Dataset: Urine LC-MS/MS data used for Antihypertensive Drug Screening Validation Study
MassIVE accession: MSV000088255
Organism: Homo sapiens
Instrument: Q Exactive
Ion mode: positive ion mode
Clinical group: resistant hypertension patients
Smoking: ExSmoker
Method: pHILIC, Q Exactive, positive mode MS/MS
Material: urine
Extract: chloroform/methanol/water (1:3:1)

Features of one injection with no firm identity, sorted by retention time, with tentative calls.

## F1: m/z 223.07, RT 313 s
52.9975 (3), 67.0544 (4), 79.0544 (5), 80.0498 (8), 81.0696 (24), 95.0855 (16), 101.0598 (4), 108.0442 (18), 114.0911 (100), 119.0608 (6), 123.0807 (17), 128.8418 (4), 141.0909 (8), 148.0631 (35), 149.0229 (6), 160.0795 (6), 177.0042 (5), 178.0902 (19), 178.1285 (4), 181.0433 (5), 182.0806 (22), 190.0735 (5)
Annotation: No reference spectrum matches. Formula: undetermined. Small ions: 149.0229 C8H5O3+, 123.0807 C8H11O+, 119.0608 C7H7N2+, 114.0911 C6H12NO+, 108.0442 C6H6NO+, 81.0696 C6H9+, 80.0498 C5H6N+, 79.0544 C6H7+.

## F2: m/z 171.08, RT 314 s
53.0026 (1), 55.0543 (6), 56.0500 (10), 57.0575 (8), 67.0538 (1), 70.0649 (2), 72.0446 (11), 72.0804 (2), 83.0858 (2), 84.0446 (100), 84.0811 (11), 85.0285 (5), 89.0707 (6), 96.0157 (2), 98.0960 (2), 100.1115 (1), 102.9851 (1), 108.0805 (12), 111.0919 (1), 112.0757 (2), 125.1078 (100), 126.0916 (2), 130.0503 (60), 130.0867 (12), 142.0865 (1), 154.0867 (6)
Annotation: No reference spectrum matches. Formula: undetermined. Small ions: 108.0805 C7H10N+, 55.0543 C4H7+.

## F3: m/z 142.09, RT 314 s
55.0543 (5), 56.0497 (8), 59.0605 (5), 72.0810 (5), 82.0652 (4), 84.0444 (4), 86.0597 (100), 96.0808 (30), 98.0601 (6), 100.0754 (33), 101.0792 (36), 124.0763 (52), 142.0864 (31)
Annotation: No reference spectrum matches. Formula: undetermined.

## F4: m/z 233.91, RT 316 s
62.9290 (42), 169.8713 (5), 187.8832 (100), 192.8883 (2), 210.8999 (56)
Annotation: Reads as inorganic or metal-containing ion. Confidence 0.80.

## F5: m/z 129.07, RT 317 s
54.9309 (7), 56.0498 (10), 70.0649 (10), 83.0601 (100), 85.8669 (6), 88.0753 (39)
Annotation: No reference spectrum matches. Formula: undetermined.

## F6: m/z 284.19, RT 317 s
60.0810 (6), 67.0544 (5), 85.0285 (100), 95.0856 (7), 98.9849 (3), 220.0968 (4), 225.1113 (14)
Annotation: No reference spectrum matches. Formula: undetermined. Small ions: 95.0856 C7H11+, 60.0810 C3H10N+.

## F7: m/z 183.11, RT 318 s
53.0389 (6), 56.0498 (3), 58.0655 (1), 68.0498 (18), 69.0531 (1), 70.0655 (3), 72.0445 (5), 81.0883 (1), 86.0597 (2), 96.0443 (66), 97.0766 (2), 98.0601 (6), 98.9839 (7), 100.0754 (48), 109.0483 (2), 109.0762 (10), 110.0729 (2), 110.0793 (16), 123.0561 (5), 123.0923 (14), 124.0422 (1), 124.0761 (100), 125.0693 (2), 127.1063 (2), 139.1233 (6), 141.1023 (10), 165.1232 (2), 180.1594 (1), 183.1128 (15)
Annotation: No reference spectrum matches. Formula: undetermined. Small ions: 141.1023 C7H13N2O+, 109.0762 C6H9N2+, 100.0754 C5H10NO+, 72.0445 C3H6NO+.

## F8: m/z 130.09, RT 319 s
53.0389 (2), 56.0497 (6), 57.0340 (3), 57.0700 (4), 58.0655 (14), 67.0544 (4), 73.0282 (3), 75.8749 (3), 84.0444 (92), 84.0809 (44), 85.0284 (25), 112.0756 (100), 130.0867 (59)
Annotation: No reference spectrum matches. Formula: undetermined.

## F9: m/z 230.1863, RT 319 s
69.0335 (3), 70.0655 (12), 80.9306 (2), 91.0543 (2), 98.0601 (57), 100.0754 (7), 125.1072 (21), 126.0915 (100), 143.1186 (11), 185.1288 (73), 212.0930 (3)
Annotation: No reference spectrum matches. Formula: undetermined. Small ions: 126.0915 C7H12NO+, 125.1072 C7H13N2+, 100.0754 C5H10NO+, 98.0601 C5H8NO+, 70.0655 C4H8N+.

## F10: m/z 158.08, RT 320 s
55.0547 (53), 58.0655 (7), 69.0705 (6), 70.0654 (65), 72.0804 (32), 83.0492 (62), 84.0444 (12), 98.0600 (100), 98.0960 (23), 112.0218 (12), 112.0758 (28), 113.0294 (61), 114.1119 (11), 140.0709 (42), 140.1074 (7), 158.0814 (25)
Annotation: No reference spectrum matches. Formula: undetermined. Small ions: 140.0709 C7H10NO2+, 112.0758 C6H10NO+, 98.0960 C6H12N+, 98.0600 C5H8NO+, 84.0444 C4H6NO+, 83.0492 C5H7O+, 72.0804 C4H10N+, 70.0654 C4H8N+, 58.0655 C3H8N+, 55.0547 C4H7+. Often a marker: 70.0654 (proline immonium); isomers are possible.

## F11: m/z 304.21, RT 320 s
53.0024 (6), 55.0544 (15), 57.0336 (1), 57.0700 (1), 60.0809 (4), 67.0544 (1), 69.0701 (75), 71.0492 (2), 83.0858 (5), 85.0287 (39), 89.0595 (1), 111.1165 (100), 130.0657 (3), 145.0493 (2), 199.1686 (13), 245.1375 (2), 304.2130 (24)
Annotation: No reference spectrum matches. Formula: undetermined. Small ions: 111.1165 C8H15+, 85.0287 C4H5O2+, 69.0701 C5H9+, 55.0544 C4H7+. Often a marker: 85.0287 (the acylcarnitine marker); isomers are possible.

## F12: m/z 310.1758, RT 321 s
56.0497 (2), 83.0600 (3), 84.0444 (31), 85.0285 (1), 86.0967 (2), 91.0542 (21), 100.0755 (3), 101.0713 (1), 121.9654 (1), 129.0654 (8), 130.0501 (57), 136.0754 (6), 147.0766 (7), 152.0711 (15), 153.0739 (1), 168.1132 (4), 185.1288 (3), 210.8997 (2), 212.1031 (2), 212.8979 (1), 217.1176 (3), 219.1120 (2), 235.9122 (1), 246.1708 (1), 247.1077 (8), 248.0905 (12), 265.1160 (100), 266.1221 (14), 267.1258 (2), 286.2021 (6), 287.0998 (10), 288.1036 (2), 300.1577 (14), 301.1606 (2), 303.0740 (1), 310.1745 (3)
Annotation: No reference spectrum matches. Formula: undetermined. Small ions: 152.0711 C8H10NO2+, 147.0766 C5H11N2O3+, 136.0754 C8H10NO+, 130.0501 C5H8NO3+, 129.0654 C5H9N2O2+, 91.0542 C7H7+, 84.0444 C4H6NO+. Often a marker: 91.0542 (benzyl or tropylium), 84.0444 (glutamate or glutamine fragment); isomers are possible.

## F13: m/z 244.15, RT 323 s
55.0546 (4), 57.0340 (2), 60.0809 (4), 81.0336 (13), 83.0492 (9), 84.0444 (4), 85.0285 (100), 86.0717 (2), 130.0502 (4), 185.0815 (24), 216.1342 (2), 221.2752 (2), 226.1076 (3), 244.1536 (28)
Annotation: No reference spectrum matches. Formula: undetermined.

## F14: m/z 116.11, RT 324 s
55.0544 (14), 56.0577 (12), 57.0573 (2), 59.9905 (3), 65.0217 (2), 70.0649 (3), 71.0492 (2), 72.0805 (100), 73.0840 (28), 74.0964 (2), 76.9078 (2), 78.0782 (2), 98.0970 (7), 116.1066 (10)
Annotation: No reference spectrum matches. Formula: undetermined.

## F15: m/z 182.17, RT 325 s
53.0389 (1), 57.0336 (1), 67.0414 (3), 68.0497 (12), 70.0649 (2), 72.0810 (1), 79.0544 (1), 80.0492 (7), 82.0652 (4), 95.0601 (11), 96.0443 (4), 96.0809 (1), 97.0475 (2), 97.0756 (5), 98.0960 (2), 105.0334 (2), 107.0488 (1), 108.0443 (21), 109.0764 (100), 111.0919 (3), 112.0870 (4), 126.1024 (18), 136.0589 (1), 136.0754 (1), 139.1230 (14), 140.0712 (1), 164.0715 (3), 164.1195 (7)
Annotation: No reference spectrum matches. Formula: undetermined.
